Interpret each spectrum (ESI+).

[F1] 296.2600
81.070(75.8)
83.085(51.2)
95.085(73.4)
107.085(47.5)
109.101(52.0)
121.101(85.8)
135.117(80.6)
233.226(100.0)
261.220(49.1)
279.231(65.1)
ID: Fragments with one fitting formula: 135.117 C10H15+, 109.101 C8H13+, 107.085 C8H11+, 95.085 C7H11+, 83.085 C6H11+, 81.070 C6H9+. Formula: undetermined. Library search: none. tR 10.3 min.

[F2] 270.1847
85.065(19.6) [C5H9O+]
95.085(7.3) [C7H11+]
109.101(12.5) [C8H13+]
126.128(4.0) [C8H16N+]
127.112(17.7) [C8H15O+]
169.104(16.7)
228.137(16.3) [C15H18NO+]
229.234(11.2)
252.231(10.6)
270.184(100.0) [C18H24NO+ precursor]
ID: Ion formula probably C18H24NO+. Estimated probability 0.84. tR 10.5 min.

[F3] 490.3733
86.096(4.0) [C5H12N+]
95.086(4.7) [C7H11+]
104.107(95.8) [C5H14NO+]
109.101(5.5) [C8H13+]
132.102(20.5) [C6H14NO2+]
490.373(100.0) [C26H52NO7+ precursor]
ID: [M+H]+ of C26H51NO7; probably LDGCC 16:0, CCCCCCCCCCCCCCCC(=O)OCC(O)COC(OCC[N+](C)(C)C)C(=O)[O-] or a near isomer. Estimated probability 0.80. tR 10.6 min.
Ranked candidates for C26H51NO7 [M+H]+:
LDGCC 16:0, CCCCCCCCCCCCCCCC(=O)OCC(O)COC(OCC[N+](C)(C)C)C(=O)[O-], p=80%
none of these, p=20%

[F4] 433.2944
81.070(49.9) [C6H9+]
83.049(66.1) [C5H7O+]
95.085(67.2) [C7H11+]
107.085(50.7) [C8H11+]
109.101(68.1) [C8H13+]
119.085(50.8) [C9H11+]
121.101(58.2)
143.070(74.4) [C7H11O3+]
154.122(100.0)
171.149(70.8)
ID: Composition C26H41O5+; not identified further. A better scan would help confirm this. Estimated probability 0.94. tR 10.9 min.

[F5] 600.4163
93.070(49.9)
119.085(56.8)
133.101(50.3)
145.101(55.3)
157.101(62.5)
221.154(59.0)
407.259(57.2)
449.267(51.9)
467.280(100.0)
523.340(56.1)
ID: Fragments with one fitting formula: 157.101 C12H13+, 119.085 C9H11+, 93.070 C7H9+. Formula: undetermined. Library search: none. tR 11.0 min.

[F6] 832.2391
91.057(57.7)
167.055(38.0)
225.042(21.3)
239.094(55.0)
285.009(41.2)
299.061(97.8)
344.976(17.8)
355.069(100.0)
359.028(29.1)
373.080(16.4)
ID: Likely siloxane background ion. Estimated probability 0.95. tR 11.1 min.

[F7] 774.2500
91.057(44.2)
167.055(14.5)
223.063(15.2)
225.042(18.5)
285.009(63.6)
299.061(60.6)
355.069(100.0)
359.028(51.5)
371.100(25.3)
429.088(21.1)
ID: Likely siloxane background ion. Estimated probability 0.95. tR 11.1 min.

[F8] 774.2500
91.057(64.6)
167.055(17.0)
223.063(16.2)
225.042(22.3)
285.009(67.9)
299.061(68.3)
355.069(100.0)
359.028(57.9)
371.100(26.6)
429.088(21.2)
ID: Likely siloxane background ion. Estimated probability 0.95. tR 11.2 min.

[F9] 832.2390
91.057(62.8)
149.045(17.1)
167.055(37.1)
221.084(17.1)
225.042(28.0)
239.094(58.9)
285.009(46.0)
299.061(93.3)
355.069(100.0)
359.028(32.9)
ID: Likely siloxane background ion. Estimated probability 0.95. tR 11.2 min.

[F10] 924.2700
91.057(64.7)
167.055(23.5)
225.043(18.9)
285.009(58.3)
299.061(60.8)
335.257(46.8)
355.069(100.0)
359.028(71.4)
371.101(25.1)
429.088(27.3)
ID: Likely siloxane background ion. Estimated probability 0.95. tR 11.3 min.

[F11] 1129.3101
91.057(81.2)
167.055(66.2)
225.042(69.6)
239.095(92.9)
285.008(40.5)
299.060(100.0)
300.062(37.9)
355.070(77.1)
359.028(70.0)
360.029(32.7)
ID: Likely siloxane background ion. Estimated probability 0.95. tR 11.3 min.

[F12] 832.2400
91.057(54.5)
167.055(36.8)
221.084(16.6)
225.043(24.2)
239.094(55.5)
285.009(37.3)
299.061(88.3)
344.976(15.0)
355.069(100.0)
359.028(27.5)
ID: Likely siloxane background ion. Estimated probability 0.95. tR 11.3 min.

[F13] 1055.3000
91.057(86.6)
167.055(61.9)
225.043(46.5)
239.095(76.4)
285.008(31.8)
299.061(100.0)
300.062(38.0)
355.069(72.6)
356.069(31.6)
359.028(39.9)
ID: Likely siloxane background ion. Estimated probability 0.95. tR 11.4 min.

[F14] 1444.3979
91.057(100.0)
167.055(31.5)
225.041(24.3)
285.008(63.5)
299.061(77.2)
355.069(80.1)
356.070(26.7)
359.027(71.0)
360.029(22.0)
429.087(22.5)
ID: Likely siloxane background ion. Estimated probability 0.95. tR 11.4 min.

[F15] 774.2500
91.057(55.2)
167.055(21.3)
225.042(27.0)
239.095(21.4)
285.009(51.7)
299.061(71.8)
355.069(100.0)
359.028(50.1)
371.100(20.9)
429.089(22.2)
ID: Likely siloxane background ion. Estimated probability 0.95. tR 11.4 min.
